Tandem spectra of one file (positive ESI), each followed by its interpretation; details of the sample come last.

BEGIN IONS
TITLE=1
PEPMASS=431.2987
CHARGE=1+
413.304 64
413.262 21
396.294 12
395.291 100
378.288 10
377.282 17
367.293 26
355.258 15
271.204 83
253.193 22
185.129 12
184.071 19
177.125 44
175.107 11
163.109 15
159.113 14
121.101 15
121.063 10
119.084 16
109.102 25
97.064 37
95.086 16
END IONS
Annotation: By mass alone: 121.101 C9H13+, 97.064 C6H9O+, 95.086 C7H11+.

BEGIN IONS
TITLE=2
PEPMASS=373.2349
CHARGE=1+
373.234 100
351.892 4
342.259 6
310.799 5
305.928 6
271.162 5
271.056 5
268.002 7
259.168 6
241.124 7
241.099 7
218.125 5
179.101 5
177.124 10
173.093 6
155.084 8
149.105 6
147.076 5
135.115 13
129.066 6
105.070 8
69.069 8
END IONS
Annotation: C21H34NaO4+; most likely C21H34O4 as [M+Na]+. No structure assigned.

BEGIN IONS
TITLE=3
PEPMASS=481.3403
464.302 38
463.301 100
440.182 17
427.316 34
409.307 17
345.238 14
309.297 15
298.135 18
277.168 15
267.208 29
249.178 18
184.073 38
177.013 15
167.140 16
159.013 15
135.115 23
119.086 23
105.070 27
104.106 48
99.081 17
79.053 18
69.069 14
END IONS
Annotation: By mass alone: 119.086 C9H11+, 105.070 C8H9+, 99.081 C6H11O+.

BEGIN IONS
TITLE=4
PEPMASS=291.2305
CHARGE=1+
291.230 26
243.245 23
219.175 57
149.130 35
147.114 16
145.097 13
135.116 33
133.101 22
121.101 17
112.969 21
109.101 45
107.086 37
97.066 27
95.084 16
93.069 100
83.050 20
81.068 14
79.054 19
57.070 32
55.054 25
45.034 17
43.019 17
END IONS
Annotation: Candidate ion formulas, none certain: C14H32ClN4+ (score 0.33, explains 47%). By mass alone: 135.116 C10H15+, 133.101 C10H13+, 121.101 C9H13+, 109.101 C8H13+, 93.069 C7H9+, 79.054 C6H7+, 57.070 C4H9+.

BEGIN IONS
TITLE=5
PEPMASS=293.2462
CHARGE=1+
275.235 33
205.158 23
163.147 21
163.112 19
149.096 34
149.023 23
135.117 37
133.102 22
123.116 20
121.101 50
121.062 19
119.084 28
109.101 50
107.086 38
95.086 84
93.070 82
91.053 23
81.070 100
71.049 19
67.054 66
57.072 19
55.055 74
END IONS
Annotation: A weak lead: FA 18:3 methyl ester, C19H32O2, [M+H]+. (p = 0.55).
Assigned peaks: 55.055 C4H7+ | 67.054 C5H7+ | 71.049 C4H7O+ | 81.070 C6H9+ | 93.070 C7H9+ | 95.086 C7H11+ | 107.086 C8H11+ | 109.101 C8H13+ | 121.101 C9H13+ | 123.116 C9H15+ | 135.117 C10H15+ | 149.096 C10H13O+ | 163.112 C11H15O+ | 163.147 C12H19+ | 205.158 C14H21O+ (C5H12O lost)

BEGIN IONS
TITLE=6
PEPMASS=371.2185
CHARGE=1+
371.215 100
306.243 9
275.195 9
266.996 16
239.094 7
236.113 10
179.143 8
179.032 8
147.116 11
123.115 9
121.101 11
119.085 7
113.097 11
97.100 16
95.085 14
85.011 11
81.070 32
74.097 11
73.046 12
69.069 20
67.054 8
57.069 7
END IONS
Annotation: By mass alone: 121.101 C9H13+, 119.085 C9H11+, 74.097 C4H12N+, 67.054 C5H7+, 57.069 C4H9+.

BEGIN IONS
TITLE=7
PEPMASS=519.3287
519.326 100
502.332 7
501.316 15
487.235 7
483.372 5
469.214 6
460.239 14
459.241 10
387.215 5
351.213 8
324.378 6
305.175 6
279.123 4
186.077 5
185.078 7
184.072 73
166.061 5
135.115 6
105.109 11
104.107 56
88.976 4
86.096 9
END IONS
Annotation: Losses from the precursor: H2O to 501.316. By mass alone: 104.107 C5H14NO+. Commonly read as 104.107 (choline), though other structures fit.

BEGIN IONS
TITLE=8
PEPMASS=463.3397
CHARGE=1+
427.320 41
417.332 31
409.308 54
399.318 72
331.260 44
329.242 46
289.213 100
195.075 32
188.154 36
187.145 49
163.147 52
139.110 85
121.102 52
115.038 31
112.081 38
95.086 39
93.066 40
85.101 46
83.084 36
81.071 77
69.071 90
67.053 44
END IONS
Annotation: Losses from the precursor: 3 H2O to 409.308. By mass alone: 163.147 C12H19+, 85.101 C6H13+.

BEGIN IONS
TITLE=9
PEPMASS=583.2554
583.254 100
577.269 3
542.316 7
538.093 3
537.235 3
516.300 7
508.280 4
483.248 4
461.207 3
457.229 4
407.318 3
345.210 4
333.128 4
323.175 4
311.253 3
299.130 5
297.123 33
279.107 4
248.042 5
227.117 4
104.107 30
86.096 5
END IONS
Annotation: C33H35N4O6+; most likely C33H34N4O6 as [M+H]+. No structure assigned. (p = 0.87).
Assigned peaks: 86.096 C5H12N+ | 104.107 C5H14NO+ | 227.117 C14H15N2O+ | 248.042 C11H8N2O5+• | 297.123 C17H17N2O3+ | 323.175 C20H23N2O2+ | 461.207 C27H29N2O5+ | 583.254 C33H35N4O6+ (precursor)

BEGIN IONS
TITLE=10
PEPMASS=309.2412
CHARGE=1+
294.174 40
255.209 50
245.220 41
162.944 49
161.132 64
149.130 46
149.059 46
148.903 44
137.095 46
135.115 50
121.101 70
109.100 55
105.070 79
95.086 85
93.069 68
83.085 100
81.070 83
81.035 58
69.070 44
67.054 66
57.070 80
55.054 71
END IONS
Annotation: Losses from the precursor: 3 H2O to 255.209. By mass alone: 161.132 C12H17+, 121.101 C9H13+, 105.070 C8H9+, 81.070 C6H9+, 67.054 C5H7+, 57.070 C4H9+, 55.054 C4H7+.

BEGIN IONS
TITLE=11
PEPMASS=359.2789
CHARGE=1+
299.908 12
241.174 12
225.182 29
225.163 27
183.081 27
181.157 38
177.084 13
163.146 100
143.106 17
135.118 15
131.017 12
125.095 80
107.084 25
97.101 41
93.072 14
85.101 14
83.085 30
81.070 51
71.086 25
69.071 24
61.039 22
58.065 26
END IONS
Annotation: Ion formula probably C20H39O5+.

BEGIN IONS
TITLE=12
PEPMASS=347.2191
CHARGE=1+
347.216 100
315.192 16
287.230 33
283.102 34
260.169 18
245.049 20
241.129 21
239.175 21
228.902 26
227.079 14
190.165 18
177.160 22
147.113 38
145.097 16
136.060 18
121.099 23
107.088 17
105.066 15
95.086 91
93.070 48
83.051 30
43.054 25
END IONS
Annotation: Losses from the precursor: CH4O to 315.192. By mass alone: 147.113 C6H15N2O2+, 145.097 C6H13N2O2+, 95.086 C7H11+, 43.054 C3H7+.

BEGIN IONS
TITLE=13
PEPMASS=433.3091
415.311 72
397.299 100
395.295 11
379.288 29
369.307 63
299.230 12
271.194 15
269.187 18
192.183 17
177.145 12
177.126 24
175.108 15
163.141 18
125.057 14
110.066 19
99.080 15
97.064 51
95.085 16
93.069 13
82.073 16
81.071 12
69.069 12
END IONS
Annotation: By mass alone: 93.069 C7H9+.

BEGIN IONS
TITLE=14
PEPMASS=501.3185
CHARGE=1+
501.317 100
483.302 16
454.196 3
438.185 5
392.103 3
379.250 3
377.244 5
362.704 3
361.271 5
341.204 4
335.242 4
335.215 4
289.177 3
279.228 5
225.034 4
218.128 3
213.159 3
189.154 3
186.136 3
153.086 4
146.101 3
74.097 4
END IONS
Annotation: Ion formula probably C28H46NaO6+.

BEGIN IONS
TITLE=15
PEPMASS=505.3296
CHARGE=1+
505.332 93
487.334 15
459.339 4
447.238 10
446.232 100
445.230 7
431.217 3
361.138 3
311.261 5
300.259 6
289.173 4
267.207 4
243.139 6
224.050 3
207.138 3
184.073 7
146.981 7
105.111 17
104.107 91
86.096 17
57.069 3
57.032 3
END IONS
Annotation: By mass alone: 104.107 C5H14NO+, 86.096 C5H12N+. Commonly read as 104.107 (choline), though other structures fit.

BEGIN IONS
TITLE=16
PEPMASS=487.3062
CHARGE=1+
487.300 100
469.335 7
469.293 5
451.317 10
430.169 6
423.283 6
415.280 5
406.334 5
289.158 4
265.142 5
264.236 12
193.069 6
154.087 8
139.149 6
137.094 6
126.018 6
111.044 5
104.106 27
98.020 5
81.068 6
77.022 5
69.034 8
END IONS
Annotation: By mass alone: 126.018 C5H4NO3+, 111.044 C6H7O2+.

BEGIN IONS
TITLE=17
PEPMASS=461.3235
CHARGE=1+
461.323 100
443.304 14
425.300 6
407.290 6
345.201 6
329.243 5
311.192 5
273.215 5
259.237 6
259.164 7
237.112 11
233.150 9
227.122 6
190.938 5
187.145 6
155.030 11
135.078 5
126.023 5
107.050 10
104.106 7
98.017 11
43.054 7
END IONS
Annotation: Losses from the precursor: 3 H2O to 407.290. By mass alone: 43.054 C3H7+.

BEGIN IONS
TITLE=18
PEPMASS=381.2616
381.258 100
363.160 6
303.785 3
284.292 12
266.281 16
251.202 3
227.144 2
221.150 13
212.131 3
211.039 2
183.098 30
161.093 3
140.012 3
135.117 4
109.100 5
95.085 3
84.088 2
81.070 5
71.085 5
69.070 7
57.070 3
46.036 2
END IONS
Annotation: By mass alone: 135.117 C10H15+, 95.085 C7H11+, 71.085 C5H11+, 69.070 C5H9+, 57.070 C4H9+.

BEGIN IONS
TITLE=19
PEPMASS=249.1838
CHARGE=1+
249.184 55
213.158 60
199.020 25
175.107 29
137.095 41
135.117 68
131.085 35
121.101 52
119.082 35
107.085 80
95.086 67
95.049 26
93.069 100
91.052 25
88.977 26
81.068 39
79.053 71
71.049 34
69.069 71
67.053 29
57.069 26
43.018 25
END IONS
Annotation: By mass alone: 137.095 C9H13O+, 135.117 C10H15+, 131.085 C10H11+, 121.101 C9H13+, 107.085 C8H11+, 95.086 C7H11+, 95.049 C6H7O+, 71.049 C4H7O+.

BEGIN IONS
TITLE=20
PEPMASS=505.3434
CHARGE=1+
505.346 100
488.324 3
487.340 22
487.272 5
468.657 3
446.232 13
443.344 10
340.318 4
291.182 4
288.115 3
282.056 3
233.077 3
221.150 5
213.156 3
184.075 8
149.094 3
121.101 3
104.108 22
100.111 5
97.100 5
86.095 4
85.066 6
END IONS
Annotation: By mass alone: 121.101 C9H13+.

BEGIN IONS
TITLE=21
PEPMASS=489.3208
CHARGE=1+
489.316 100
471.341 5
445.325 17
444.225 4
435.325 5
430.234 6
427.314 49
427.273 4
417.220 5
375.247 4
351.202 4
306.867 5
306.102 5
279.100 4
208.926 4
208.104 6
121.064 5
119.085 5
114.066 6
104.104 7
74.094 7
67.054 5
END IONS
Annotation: By mass alone: 114.066 C4H8N3O+, 67.054 C5H7+.

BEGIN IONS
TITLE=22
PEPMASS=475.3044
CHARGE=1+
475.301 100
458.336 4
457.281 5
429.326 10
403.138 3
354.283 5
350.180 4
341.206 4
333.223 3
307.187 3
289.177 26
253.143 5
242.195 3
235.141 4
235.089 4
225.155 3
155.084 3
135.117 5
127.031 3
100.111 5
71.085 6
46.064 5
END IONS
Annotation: By mass alone: 135.117 C10H15+, 71.085 C5H11+.

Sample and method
Source: Homo sapiens
Instrument: 6545 Q-TOF LC/MS
Study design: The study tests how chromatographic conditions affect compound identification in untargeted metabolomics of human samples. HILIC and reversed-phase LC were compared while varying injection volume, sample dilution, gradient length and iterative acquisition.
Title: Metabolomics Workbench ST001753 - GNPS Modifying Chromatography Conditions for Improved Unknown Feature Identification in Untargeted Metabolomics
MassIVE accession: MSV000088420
